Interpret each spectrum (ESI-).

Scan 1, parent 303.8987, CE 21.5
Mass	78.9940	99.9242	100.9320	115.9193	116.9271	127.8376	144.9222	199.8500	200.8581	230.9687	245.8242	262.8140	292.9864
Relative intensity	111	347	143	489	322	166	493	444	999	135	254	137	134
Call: Likely inorganic or metal-containing ion. Elutes at 17.9 min.

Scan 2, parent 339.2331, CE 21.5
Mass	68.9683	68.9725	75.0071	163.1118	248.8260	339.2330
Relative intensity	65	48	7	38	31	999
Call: Composition C23H31O2-; not identified further. A better scan would help confirm this. Elutes at 17.9 min.

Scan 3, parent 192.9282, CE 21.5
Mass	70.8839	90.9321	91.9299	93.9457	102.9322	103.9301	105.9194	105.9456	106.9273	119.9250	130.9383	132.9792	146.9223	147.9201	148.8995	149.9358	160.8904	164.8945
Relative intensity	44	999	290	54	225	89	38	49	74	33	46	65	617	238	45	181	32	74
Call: Likely inorganic or metal-containing ion. Elutes at 17.9 min.

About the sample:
Sample origin: Solanum lycopersicum
Acquired on: Thermo Q Exactive Plus Orbitrap
Method: C30 reversed phase, negative mode
Extract: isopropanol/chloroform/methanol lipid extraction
Strain: Moneymaker
Treatment: hypoxia (48 h waterlogging)
Material: roots
Title: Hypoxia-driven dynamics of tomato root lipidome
